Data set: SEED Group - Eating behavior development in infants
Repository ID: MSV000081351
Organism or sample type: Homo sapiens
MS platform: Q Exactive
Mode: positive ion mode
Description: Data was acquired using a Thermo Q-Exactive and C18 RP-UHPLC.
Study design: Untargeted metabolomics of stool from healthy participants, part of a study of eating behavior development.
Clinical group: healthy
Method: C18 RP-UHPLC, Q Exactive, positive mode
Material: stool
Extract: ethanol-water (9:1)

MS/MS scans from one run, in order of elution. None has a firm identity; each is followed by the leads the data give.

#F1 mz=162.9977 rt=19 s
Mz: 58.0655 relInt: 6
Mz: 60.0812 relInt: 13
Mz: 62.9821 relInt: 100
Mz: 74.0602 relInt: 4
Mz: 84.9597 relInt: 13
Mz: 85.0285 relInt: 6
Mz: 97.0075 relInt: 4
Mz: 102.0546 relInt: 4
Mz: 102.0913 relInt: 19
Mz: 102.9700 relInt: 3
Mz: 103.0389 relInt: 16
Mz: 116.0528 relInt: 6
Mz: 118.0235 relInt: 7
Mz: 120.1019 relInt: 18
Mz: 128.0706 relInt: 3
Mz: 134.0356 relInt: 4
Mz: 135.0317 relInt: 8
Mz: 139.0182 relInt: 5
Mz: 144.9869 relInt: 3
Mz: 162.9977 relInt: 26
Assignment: No formula scored well. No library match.

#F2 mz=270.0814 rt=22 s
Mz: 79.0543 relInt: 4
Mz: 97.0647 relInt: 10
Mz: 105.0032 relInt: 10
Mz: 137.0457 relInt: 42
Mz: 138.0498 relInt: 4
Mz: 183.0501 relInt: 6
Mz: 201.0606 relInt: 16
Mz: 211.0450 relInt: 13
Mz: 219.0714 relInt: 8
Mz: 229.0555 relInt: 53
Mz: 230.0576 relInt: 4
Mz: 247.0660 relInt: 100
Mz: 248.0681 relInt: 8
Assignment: By mass alone: 137.0457 C5H5N4O+. No formula scored well. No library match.

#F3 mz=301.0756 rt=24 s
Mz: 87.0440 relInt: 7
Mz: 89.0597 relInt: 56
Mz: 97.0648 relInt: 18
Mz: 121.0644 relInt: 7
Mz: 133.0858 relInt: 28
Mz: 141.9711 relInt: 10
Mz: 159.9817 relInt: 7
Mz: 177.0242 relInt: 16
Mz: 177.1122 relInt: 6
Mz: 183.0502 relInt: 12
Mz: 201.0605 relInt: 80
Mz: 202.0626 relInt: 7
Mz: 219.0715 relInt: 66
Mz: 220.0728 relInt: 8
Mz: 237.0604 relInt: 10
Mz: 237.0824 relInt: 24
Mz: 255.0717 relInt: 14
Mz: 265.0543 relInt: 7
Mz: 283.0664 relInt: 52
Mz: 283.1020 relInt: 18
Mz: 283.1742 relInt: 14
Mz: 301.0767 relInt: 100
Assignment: Precursor loses CH2O2 + H2O to 237.0604. By mass alone: 121.0644 C8H9O+, 97.0648 C6H9O+, 89.0597 C4H9O2+, 87.0440 C4H7O2+. No formula scored well. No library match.

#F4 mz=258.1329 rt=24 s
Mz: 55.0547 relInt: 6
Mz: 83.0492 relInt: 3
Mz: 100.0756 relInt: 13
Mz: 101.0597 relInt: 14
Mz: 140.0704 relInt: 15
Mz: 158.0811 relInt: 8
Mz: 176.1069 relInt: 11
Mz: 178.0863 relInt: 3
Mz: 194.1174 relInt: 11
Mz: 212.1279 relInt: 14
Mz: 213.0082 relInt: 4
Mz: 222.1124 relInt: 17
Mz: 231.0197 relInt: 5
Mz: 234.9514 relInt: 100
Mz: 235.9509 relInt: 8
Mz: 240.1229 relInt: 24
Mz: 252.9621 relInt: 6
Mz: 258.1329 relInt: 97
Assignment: Precursor loses H2O to 240.1229, 2 H2O to 222.1124, CH2O2 to 212.1279, CH2O2 + H2O to 194.1174. By mass alone: 158.0811 C7H12NO3+, 140.0704 C7H10NO2+, 101.0597 C5H9O2+, 100.0756 C5H10NO+, 55.0547 C4H7+. No formula scored well. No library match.

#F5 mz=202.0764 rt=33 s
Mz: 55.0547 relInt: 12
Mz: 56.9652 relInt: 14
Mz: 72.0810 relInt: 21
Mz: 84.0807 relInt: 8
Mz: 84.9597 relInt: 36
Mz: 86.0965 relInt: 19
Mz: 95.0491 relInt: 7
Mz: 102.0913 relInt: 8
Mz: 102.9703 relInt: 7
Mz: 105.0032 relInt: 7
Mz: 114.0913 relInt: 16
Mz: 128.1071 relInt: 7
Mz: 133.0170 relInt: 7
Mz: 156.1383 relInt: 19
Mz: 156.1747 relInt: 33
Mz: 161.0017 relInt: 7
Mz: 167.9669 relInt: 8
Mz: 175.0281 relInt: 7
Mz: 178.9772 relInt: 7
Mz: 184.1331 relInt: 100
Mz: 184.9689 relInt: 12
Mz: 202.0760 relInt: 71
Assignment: By mass alone: 128.1071 C7H14NO+, 72.0810 C4H10N+, 55.0547 C4H7+. No formula scored well. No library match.

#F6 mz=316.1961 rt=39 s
Mz: 84.9597 relInt: 4
Mz: 87.0441 relInt: 100 ann: C4H7O2+
Mz: 89.0596 relInt: 5 ann: C4H9O2+
Mz: 102.0913 relInt: 4
Mz: 131.0701 relInt: 7 ann: C6H11O3+ loss of C6H19NO5
Mz: 175.0965 relInt: 24
Mz: 263.1477 relInt: 4
Assignment: Tentative composition C12H30NO8+. This ion alone may not settle the call.

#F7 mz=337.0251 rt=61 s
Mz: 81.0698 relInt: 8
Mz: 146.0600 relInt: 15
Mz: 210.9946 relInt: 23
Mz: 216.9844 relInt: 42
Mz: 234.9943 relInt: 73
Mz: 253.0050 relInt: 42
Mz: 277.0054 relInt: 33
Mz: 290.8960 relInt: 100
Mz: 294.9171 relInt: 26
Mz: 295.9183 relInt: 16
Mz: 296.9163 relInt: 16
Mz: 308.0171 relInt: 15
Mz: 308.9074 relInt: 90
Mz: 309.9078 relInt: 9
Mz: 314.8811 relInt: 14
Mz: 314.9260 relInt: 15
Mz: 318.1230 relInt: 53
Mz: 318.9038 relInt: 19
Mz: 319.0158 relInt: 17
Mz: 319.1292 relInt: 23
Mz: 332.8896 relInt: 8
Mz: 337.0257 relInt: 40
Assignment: Precursor loses H2O to 319.0158. By mass alone: 81.0698 C6H9+. No formula scored well. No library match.

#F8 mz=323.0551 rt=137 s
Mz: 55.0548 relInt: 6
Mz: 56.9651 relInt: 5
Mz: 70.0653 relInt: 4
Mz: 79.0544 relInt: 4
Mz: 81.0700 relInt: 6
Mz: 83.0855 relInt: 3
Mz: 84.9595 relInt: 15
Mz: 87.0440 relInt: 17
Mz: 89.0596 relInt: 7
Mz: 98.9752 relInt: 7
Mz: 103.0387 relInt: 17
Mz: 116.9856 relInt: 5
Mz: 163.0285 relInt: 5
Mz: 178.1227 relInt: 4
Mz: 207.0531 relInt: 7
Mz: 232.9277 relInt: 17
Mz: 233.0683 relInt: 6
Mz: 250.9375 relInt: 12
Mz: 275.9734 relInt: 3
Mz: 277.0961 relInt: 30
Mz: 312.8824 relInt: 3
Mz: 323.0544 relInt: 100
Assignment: By mass alone: 103.0387 C4H7O3+, 89.0596 C4H9O2+, 87.0440 C4H7O2+, 83.0855 C6H11+, 81.0700 C6H9+, 79.0544 C6H7+, 70.0653 C4H8N+, 55.0548 C4H7+. No formula scored well. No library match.

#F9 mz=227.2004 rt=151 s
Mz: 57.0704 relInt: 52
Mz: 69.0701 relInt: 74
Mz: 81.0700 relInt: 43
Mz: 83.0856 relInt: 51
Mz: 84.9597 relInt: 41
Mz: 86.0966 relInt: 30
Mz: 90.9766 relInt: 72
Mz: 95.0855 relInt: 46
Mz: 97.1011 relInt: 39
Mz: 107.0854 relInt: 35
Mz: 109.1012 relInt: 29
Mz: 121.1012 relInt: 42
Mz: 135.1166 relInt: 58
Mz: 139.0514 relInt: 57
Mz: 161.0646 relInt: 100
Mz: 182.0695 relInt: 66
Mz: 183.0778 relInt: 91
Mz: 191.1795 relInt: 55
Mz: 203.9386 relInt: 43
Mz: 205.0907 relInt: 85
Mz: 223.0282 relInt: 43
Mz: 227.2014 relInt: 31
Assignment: Precursor loses 2 H2O to 191.1795. By mass alone: 109.1012 C8H13+, 97.1011 C7H13+, 95.0855 C7H11+, 83.0856 C6H11+, 81.0700 C6H9+, 69.0701 C5H9+, 57.0704 C4H9+. No formula scored well. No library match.

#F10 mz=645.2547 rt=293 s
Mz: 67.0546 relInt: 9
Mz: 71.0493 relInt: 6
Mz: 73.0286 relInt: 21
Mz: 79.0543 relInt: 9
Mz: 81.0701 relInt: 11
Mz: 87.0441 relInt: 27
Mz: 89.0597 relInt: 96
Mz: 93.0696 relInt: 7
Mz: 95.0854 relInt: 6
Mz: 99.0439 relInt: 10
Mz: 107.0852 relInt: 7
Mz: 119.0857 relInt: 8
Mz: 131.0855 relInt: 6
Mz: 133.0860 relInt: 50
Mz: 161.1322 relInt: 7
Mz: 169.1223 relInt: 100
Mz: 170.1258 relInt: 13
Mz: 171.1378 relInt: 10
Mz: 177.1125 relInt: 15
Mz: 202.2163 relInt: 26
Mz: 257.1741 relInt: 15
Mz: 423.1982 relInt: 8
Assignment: By mass alone: 171.1378 C10H19O2+, 169.1223 C10H17O2+, 161.1322 C12H17+, 131.0855 C10H11+, 119.0857 C9H11+, 107.0852 C8H11+, 99.0439 C5H7O2+, 95.0854 C7H11+, 93.0696 C7H9+, 89.0597 C4H9O2+, 87.0441 C4H7O2+, 81.0701 C6H9+, 79.0543 C6H7+, 73.0286 C3H5O2+, 71.0493 C4H7O+, 67.0546 C5H7+. Formula candidates: C34H37N4O9+ 0.11. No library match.

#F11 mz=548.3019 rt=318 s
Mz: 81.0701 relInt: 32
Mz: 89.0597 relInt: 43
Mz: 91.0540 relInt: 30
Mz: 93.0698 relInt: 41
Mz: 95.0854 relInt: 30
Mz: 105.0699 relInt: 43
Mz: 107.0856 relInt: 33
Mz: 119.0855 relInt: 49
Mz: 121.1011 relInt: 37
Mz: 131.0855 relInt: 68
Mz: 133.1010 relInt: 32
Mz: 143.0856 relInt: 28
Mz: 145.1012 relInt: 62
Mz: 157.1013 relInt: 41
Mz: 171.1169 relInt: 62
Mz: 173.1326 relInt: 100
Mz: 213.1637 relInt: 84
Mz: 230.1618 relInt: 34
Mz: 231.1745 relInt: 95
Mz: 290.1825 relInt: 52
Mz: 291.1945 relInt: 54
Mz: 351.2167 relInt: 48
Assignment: By mass alone: 173.1326 C13H17+, 171.1169 C13H15+, 157.1013 C12H13+, 145.1012 C11H13+, 143.0856 C11H11+, 131.0855 C10H11+, 121.1011 C9H13+, 119.0855 C9H11+, 107.0856 C8H11+, 105.0699 C8H9+, 95.0854 C7H11+, 93.0698 C7H9+, 91.0540 C7H7+, 89.0597 C4H9O2+, 81.0701 C6H9+. No formula scored well. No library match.

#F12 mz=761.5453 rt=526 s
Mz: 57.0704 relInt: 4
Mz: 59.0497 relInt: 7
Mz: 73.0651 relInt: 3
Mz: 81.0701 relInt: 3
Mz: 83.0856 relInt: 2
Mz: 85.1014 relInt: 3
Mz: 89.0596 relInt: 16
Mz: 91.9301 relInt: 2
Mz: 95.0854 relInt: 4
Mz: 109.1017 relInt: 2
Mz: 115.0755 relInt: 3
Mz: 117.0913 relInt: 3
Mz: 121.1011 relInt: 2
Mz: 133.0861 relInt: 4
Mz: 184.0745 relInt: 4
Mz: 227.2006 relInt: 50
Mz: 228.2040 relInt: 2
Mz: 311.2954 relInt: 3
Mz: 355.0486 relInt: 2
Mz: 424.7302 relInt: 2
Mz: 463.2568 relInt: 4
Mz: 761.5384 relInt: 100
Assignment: By mass alone: 117.0913 C6H13O2+, 115.0755 C6H11O2+, 95.0854 C7H11+, 89.0596 C4H9O2+, 85.1014 C6H13+, 81.0701 C6H9+, 73.0651 C4H9O+, 59.0497 C3H7O+, 57.0704 C4H9+. No formula scored well. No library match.

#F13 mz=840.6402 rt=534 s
Mz: 57.0704 relInt: 6 ann: C4H9+
Mz: 59.0495 relInt: 25 ann: C3H7O+
Mz: 67.0545 relInt: 6 ann: C5H7+
Mz: 71.0857 relInt: 6 ann: C5H11+
Mz: 81.0699 relInt: 5 ann: C6H9+
Mz: 87.0437 relInt: 9 ann: C4H7O2+
Mz: 89.0598 relInt: 21
Mz: 93.0699 relInt: 6 ann: C7H9+
Mz: 95.0854 relInt: 8 ann: C7H11+
Mz: 107.0854 relInt: 5 ann: C8H11+
Mz: 121.1010 relInt: 5 ann: C9H13+
Mz: 131.0703 relInt: 15 ann: C6H11O3+
Mz: 133.0859 relInt: 8
Mz: 171.1380 relInt: 100 ann: C10H19O2+
Mz: 172.1403 relInt: 6
Mz: 187.1327 relInt: 5 ann: C10H19O3+
Mz: 199.1692 relInt: 19 ann: C12H23O2+
Mz: 227.2006 relInt: 42 ann: C14H27O2+
Mz: 228.2047 relInt: 6
Mz: 255.2319 relInt: 97 ann: C16H31O2+
Mz: 256.2343 relInt: 22
Mz: 311.2920 relInt: 6
Assignment: Tentative composition C44H90NO13+. This ion alone may not settle the call.
